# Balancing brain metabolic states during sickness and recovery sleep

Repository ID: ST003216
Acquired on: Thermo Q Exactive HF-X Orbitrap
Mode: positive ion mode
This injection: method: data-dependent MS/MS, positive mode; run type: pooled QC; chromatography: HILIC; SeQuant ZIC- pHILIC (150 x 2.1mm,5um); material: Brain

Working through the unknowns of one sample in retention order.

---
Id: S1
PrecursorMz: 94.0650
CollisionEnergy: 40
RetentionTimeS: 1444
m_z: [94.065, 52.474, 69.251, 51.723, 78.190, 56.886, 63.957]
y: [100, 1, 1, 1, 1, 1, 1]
Ion formula probably C6H8N+. Another ion of the same compound would help confirm this.

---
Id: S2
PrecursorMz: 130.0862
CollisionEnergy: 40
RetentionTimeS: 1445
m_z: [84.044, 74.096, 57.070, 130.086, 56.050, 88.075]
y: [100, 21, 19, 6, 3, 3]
assignment: ["C4H6NO+ (C2H6O lost)", "C4H12N+ (C2O2 lost)", "C4H9+ (C2H3NO2 lost)", "precursor", null, null]
C6H12NO2+; most likely C6H11NO2 as [M+H]+. No structure assigned. Class: Carboxylic acids and derivatives. (p = 0.87) The spectrum may be mixed.
Possible structures for C6H11NO2 [M+H]+ (probability): 31% Pipecolic acid, O=C(O)C1CCCCN1 | 69% other

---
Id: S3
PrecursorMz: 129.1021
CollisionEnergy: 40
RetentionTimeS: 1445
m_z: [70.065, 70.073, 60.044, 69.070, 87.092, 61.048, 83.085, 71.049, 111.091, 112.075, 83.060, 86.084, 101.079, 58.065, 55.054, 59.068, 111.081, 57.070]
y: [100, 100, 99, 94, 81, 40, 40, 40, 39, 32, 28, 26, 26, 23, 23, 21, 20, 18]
Neutral losses: NH3 to 112.075, H2O to 111.091, C2H2O to 87.092. Low-mass fragments fit 112.075 C6H10NO+, 111.091 C6H11N2+, 87.092 C4H11N2+, 83.085 C6H11+, 83.060 C4H7N2+, 71.049 C4H7O+, 70.065 C4H8N+, 69.070 C5H9+, 60.044 C2H6NO+, 58.065 C3H8N+, 57.070 C4H9+, 55.054 C4H7+. The spectrum may be mixed.

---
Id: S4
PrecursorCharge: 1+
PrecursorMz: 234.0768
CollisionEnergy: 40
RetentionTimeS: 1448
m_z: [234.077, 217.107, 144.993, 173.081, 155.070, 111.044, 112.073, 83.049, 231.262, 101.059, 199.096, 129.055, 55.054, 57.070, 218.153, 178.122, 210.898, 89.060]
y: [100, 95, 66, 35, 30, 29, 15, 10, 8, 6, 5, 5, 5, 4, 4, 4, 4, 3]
Ion formula probably C7H17NNaO4S+. The spectrum may be mixed.

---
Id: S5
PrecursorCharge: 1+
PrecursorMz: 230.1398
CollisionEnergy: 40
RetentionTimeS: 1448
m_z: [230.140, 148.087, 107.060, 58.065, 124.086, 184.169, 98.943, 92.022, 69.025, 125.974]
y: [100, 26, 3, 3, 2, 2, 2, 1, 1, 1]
assignment: ["precursor", "C8H10N3+ (C4H6N2 lost)", "C6H7N2+", "C3H8N+", "C6H10N3+", null, null, null, null, null]
Ion formula probably C12H16N5+. (p = 0.79)

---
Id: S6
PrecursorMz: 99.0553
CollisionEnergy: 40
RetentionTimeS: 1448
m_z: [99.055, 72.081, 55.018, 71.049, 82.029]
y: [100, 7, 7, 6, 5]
The ion is C4H7N2O+. The spectrum may be mixed.

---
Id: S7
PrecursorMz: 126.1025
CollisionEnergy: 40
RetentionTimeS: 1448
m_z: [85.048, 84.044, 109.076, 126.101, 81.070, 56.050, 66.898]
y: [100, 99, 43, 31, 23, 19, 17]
C6H12N3+; most likely C6H11N3 as [M+H]+. No structure assigned. The spectrum may be mixed.

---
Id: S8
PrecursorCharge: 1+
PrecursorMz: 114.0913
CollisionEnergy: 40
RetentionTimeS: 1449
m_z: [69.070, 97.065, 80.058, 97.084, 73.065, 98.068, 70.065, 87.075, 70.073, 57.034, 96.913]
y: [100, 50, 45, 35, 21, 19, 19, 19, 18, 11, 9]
assignment: ["C5H9+ (CH3NO lost)", "C6H9O+ (NH3 lost)", null, null, "C4H9O+ (C2H3N lost)", null, "C4H8N+ (C2H4O lost)", null, null, "C3H5O+ (C3H7N lost)", null]
C6H12NO+; most likely C6H11NO as [M+H]+. No structure assigned. (p = 0.86)

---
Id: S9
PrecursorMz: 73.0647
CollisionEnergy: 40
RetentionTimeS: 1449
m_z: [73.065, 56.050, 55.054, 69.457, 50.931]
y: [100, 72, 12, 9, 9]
The ion is C4H9O+.

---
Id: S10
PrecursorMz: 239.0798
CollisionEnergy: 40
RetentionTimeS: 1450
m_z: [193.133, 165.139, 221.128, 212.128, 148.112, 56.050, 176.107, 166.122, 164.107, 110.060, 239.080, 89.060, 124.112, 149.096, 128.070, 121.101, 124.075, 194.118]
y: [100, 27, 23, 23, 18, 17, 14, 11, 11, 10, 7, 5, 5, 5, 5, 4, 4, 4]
Low-mass fragments fit 110.060 C6H8NO+, 89.060 C4H9O2+, 56.050 C3H6N+. The spectrum may be mixed.

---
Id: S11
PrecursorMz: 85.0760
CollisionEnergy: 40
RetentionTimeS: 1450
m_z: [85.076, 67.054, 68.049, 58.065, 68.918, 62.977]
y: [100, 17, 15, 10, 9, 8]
C4H9N2+; most likely C4H8N2 as [M+H]+. No structure assigned.

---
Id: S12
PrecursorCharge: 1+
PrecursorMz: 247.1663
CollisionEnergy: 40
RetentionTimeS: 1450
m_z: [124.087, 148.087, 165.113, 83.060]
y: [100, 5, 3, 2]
assignment: ["C6H10N3+", "C8H10N3+ (C4H9N3 lost)", null, null]
Ion formula probably C12H19N6+. (p = 0.74)

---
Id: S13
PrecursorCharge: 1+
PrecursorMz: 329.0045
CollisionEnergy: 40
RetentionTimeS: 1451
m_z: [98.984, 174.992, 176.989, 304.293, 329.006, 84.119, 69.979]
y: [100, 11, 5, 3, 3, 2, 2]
Tentative formulas, best first: C6H11N4O8P2+ (score 0.86, explains 76%). The first would be C6H10N4O8P2 as [M+H]+.

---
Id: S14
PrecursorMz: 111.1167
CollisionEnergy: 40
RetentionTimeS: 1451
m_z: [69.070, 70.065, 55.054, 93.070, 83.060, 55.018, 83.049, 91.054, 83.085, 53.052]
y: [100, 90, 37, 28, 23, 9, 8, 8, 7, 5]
Neutral losses: C3H6 to 69.070, C4H8 to 55.054. Low-mass fragments fit 83.085 C6H11+, 69.070 C5H9+, 55.054 C4H7+. The spectrum may be mixed.

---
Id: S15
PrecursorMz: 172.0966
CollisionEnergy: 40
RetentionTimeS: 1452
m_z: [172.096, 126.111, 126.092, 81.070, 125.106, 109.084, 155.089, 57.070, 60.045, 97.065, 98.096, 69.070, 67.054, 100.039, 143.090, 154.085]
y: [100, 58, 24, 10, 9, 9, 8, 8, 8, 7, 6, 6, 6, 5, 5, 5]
The ion is C8H14NO3+. The spectrum may be mixed.

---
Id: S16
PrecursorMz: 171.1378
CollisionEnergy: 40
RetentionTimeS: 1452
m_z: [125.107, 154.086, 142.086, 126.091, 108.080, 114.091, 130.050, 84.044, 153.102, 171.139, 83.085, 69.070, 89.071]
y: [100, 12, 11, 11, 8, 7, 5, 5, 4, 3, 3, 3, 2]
Ion formula probably C10H19O2+. The spectrum may be mixed.

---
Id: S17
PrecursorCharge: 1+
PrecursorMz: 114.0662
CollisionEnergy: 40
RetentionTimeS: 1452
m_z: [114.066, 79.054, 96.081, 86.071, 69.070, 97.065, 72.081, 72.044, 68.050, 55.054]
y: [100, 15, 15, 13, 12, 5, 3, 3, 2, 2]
Ion formula probably C4H8N3O+. The call may need more than this one scan. The spectrum may be mixed.

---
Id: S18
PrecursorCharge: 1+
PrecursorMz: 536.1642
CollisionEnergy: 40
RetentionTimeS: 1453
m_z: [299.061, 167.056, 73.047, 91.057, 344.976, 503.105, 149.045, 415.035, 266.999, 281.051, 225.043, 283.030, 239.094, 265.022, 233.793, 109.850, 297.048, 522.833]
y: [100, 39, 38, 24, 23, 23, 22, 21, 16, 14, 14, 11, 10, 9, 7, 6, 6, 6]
Low-mass fragments fit 167.056 C6H7N4O2+, 149.045 C5H9O5+.

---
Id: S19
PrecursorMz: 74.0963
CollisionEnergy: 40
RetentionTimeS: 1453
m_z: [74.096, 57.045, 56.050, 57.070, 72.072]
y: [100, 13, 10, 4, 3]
The ion is C4H12N+.

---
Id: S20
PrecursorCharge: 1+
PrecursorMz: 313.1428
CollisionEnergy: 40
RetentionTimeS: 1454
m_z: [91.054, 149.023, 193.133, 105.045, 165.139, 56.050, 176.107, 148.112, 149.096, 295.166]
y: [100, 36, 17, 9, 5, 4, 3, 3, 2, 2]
Low-mass fragments fit 165.139 C10H17N2+, 105.045 C6H5N2+, 91.054 C7H7+. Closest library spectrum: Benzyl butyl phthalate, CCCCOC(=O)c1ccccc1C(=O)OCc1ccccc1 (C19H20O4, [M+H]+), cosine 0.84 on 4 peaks; too weak to name it.

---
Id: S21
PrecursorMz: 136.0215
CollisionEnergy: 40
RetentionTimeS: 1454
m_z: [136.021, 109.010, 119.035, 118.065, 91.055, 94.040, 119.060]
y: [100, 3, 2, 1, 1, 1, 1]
Ion formula probably C7H6NS+.

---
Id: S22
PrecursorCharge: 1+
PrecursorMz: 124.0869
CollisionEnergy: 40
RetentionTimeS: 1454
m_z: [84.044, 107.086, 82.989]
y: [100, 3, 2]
Ion formula probably C6H10N3+. Much of the strong signal is not assigned to this ion.

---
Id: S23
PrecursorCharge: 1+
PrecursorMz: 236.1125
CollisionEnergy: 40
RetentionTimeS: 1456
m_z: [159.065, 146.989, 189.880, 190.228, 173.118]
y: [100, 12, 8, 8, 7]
assignment: ["C7H11O4+ (C2H7NO2 lost)", null, null, null, null]
Tentatively triacetin, CC(=O)OCC(COC(C)=O)OC(C)=O or a related isomer (C9H14O6, [M+NH4]+). (p = 0.52).
Possible structures for C9H14O6 [M+NH4]+ (probability): 41% triacetin, CC(=O)OCC(COC(C)=O)OC(C)=O | 59% other

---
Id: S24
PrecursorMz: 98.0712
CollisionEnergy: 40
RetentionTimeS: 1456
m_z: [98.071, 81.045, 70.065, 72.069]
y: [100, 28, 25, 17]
C4H8N3+; most likely C4H7N3 as [M+H]+. No structure assigned.

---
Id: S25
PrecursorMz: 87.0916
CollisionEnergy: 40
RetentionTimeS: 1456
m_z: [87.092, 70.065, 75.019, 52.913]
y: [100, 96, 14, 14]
assignment: ["precursor", "C4H8N+ (NH3 lost)", null, null]
C4H11N2+; most likely C4H10N2 as [M+H]+. No structure assigned. (p = 0.78).
Possible structures for C4H10N2 [M+H]+ (probability): 7% 2-methylcyclopropane-1,1-diamine, CC1CC1(N)N | 4% but-3-ene-2,2-diamine, C=CC(C)(N)N | 4% but-3-ene-1,1-diamine, C=CCC(N)N | 85% other
